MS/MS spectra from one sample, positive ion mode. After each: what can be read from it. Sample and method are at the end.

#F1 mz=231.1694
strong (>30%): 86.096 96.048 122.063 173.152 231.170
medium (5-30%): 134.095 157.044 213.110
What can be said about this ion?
The ion is C11H23N2O3+. A better scan would help confirm this. RT = 0.9 min

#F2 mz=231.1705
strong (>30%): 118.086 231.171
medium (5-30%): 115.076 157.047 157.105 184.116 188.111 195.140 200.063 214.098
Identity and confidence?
The ion is C11H23N2O3+. A better scan would help confirm this. RT = 1.0 min

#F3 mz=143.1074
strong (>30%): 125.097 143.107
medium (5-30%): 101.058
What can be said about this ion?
Best ion formula, uncertain: C8H15O2+. A better scan would help confirm this. RT = 1.0 min.
Peaks: m/z 101.058 C5H9O2+ (C3H6 lost) | m/z 125.097 C8H13O+ (H2O lost) | m/z 143.107 precursor
Chance of each structure for C8H14O2 [M+H]+: gamma-Octanolactone, CCCCC1CCC(=O)O1: 0.19 | other: 0.81

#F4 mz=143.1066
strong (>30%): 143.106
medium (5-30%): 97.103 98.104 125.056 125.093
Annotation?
Ion C8H15O2+, likely [M+H]+ of C8H14O2; structure open. RT = 1.0 min

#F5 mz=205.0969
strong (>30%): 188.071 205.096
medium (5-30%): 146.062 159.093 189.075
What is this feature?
Tentatively Tryptophan, NC(Cc1c[nH]c2ccccc12)C(=O)O (C11H12N2O2, [M+H]+). Class: Indoles and derivatives. A better scan would help confirm this. RT = 0.8 min.
Peaks: m/z 188.071 C11H10NO2+ (NH3 lost) | m/z 205.096 precursor
Chance of each structure for C11H12N2O2 [M+H]+: Tryptophan, NC(Cc1c[nH]c2ccccc12)C(=O)O: 0.70 | 2-(1H-indol-3-ylmethylamino)acetic acid, O=C(O)CNCc1c[nH]c2ccccc12: 0.04 | other: 0.26

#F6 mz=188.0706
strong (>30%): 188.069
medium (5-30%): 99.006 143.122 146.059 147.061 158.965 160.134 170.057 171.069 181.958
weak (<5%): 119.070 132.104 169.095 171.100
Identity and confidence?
Best ion formula, uncertain: C11H10NO2+. RT = 0.8 min

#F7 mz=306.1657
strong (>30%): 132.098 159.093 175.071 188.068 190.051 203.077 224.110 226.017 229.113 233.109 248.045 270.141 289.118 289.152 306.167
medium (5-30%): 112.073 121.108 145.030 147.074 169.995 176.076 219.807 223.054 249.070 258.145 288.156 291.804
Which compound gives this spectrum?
Best ion formula, uncertain: C12H24N3O6+. A better scan would help confirm this. RT = 0.9 min

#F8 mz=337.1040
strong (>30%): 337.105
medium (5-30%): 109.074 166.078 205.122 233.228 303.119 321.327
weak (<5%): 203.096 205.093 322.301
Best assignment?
Best ion formula, uncertain: C18H18NaO5+. This ion alone may not settle the call. RT = 0.8 min

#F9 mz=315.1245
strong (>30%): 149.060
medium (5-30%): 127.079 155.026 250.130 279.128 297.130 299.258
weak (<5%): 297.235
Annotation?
Likely Diethylene glycol dibenzoate, O=C(OCCOCCOC(=O)c1ccccc1)c1ccccc1 (C18H18O5, [M+H]+). A better scan would help confirm this. RT = 1.0 min.
Peaks: m/z 149.060 C9H9O2+ (*CCOC(=O)c1ccccc1)
Chance of each structure for C18H18O5 [M+H]+: Diethylene glycol dibenzoate, O=C(OCCOCCOC(=O)c1ccccc1)c1ccccc1: 0.76 | other: 0.24

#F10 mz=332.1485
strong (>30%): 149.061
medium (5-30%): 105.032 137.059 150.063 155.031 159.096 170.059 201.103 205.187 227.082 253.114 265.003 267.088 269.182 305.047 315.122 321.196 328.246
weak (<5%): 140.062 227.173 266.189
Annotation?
Best ion formula, uncertain: C18H22NO5+. RT = 0.9 min.
Peaks: m/z 137.059 C8H9O2+ (C10H13NO3 lost) | m/z 149.061 C9H9O2+ (C9H13NO3 lost) | m/z 170.059 C11H8NO+ (C7H14O4 lost) | m/z 315.122 C18H19O5+ (NH3 lost)

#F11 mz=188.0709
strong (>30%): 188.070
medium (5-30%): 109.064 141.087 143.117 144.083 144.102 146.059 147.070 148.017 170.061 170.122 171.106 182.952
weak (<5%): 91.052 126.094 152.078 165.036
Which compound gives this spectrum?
The ion is C11H10NO2+. A better scan would help confirm this. RT = 0.8 min

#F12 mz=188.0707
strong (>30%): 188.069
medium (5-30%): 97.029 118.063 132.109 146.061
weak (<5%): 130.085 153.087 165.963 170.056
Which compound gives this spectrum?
The ion is C11H10NO2+. RT = 0.8 min

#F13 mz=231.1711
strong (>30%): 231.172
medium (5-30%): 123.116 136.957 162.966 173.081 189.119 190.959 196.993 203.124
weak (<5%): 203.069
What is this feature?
Best ion formula, uncertain: C11H23N2O3+. A better scan would help confirm this. RT = 0.8 min

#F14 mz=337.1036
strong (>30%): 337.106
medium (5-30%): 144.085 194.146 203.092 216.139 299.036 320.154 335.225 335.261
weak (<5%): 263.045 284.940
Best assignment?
Best ion formula, uncertain: C18H18NaO5+. This ion alone may not settle the call. RT = 0.9 min

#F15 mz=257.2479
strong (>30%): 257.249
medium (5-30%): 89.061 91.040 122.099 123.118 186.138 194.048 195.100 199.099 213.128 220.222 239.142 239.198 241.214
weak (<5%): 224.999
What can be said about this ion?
Best ion formula, uncertain: C16H33O2+. A better scan would help confirm this. RT = 0.9 min

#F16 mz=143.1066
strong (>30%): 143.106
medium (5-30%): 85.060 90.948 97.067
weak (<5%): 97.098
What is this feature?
Ion C8H15O2+, likely [M+H]+ of C8H14O2; structure open. RT = 0.9 min

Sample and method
Sample origin: Homo sapiens
Acquired on: maXis
Preparation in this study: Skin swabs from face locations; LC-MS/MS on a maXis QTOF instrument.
Material: facial skin swab
Time: day 1, 4 hours after first use
Treatment: Colgate facial cleanser
Title: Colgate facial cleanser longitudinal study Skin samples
